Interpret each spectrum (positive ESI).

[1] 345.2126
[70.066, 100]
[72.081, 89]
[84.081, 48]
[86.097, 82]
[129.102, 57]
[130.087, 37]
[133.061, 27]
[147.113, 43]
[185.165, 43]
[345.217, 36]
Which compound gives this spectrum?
C15H29N4O5+; most likely C15H28N4O5 as [M+H]+. No structure assigned. Observed at 28 s.
Assigned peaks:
- 70.066 C4H8N+
- 72.081 C4H10N+
- 84.081 C5H10N+
- 86.097 C5H12N+
- 129.102 C6H13N2O+
- 130.087 C6H12NO2+
- 133.061 C4H9N2O3+
- 147.113 C6H15N2O2+ (loss of C9H14N2O3)
- 185.165 C10H21N2O+ (loss of C5H8N2O4)
- 345.217 C15H29N4O5+ precursor

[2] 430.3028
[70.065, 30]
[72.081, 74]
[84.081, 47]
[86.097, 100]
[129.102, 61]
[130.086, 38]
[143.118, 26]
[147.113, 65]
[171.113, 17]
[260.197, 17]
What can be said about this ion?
Tentatively CCC(C)C(N)C(=O)NC(C(=O)NC(C)C(=O)NC(CCCCN)C(=O)O)C(C)C or a related isomer (C20H39N5O5, [M+H]+). Class: Polypeptides. Observed at 29 s.
Assigned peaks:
- 70.065 C4H8N+
- 72.081 C4H10N+
- 84.081 C5H10N+
- 86.097 C5H12N+
- 129.102 C6H13N2O+
- 130.086 C6H12NO2+
- 143.118 C7H15N2O+
- 147.113 C6H15N2O2+
- 171.113 C8H15N2O2+
- 260.197 C12H26N3O3+ (loss of C8H14N2O2)

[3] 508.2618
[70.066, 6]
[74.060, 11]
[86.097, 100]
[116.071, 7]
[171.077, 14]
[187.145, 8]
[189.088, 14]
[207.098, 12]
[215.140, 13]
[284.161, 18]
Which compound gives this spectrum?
C20H38N5O10+; most likely C20H37N5O10 as [M+H]+. No structure assigned. Observed at 30 s.
Assigned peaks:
- 70.066 C4H8N+
- 74.060 C3H8NO+
- 86.097 C5H12N+
- 116.071 C5H10NO2+
- 171.077 C7H11N2O3+
- 187.145 C9H19N2O2+
- 189.088 C7H13N2O4+
- 207.098 C7H15N2O5+
- 215.140 C10H19N2O3+
- 284.161 C13H22N3O4+

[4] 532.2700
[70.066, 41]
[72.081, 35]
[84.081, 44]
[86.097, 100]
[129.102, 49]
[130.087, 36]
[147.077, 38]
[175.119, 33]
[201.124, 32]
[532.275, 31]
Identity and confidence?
Small ions: 147.077 C5H11N2O3+, 130.087 C6H12NO2+, 129.102 C6H13N2O+, 86.097 C5H12N+, 84.081 C5H10N+, 72.081 C4H10N+, 70.066 C4H8N+. Commonly read as 86.097 (leucine or isoleucine immonium), 84.081 (lysine or pipecolate immonium), 70.066 (proline immonium), though other structures fit. Observed at 25 s.

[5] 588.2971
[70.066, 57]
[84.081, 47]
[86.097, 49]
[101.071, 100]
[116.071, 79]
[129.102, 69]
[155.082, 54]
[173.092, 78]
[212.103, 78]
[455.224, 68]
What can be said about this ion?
C24H42N7O10+; most likely C24H41N7O10 as [M+H]+. No structure assigned. Observed at 29 s.
Assigned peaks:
- 70.066 C4H8N+
- 84.081 C5H10N+
- 86.097 C5H12N+
- 101.071 C4H9N2O+
- 116.071 C5H10NO2+
- 129.102 C6H13N2O+
- 155.082 C7H11N2O2+
- 173.092 C7H13N2O3+
- 212.103 C9H14N3O3+
- 455.224 C19H31N6O7+ (loss of C5H11NO3)

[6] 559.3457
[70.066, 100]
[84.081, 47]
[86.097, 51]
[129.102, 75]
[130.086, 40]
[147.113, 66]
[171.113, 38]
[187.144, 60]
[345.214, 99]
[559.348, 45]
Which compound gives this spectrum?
C25H47N6O8+; most likely C25H46N6O8 as [M+H]+. No structure assigned. Class: Polypeptides. Observed at 29 s.
Assigned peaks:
- 70.066 C4H8N+
- 84.081 C5H10N+
- 86.097 C5H12N+
- 129.102 C6H13N2O+
- 130.086 C6H12NO2+
- 147.113 C6H15N2O2+
- 171.113 C8H15N2O2+
- 187.144 C9H19N2O2+
- 345.214 C15H29N4O5+
- 559.348 C25H47N6O8+ precursor

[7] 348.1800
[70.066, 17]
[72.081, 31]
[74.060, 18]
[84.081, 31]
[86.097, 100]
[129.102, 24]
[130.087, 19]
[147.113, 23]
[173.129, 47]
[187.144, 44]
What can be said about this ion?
Small ions: 173.129 C8H17N2O2+, 147.113 C6H15N2O2+, 130.087 C6H12NO2+, 129.102 C6H13N2O+, 86.097 C5H12N+, 84.081 C5H10N+, 74.060 C3H8NO+, 72.081 C4H10N+, 70.066 C4H8N+. Commonly read as 86.097 (leucine or isoleucine immonium), 84.081 (lysine or pipecolate immonium), 70.066 (proline immonium), though other structures fit. Observed at 27 s.

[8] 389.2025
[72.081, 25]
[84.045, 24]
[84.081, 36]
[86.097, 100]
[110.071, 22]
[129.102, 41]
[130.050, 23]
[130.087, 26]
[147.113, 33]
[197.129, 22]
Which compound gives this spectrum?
C16H29N4O7+; most likely C16H28N4O7 as [M+H]+. No structure assigned. This scan alone may not settle the call. Observed at 27 s.
Chance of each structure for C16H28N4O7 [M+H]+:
- 0.05 Ile-Gln-Glu, CCC(C)C(N)C(=O)NC(CCC(N)=O)C(=O)NC(CCC(=O)O)C(=O)O
- 0.04 Leu-Gln-Glu, CC(C)CC(N)C(=O)NC(CCC(N)=O)C(=O)NC(CCC(=O)O)C(=O)O
- 0.03 Ile-Glu-Gln, CCC(C)C(N)C(=O)NC(CCC(=O)O)C(=O)NC(CCC(N)=O)C(=O)O
- 0.88 not listed
Assigned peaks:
- 72.081 C4H10N+
- 84.045 C4H6NO+
- 84.081 C5H10N+
- 86.097 C5H12N+
- 110.071 C5H8N3+
- 129.102 C6H13N2O+
- 130.050 C5H8NO3+
- 130.087 C6H12NO2+
- 147.113 C6H15N2O2+
- 197.129 C10H17N2O2+ (loss of C6H12N2O5)

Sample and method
Source: Mus musculus
MS platform: Q Exactive
Preparation in this study: Tissue extracted with methanol-water (1:1), sulfadimethoxine internal standard; reverse phase C18 LC-MS/MS on Q Exactive, positive electrospray.
Study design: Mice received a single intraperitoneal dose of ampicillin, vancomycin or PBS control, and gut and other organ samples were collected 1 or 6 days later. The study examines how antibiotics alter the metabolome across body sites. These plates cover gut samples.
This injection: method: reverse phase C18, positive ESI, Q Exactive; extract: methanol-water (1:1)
Dataset: ABX 3D Mouse Plates 1-16
Accession: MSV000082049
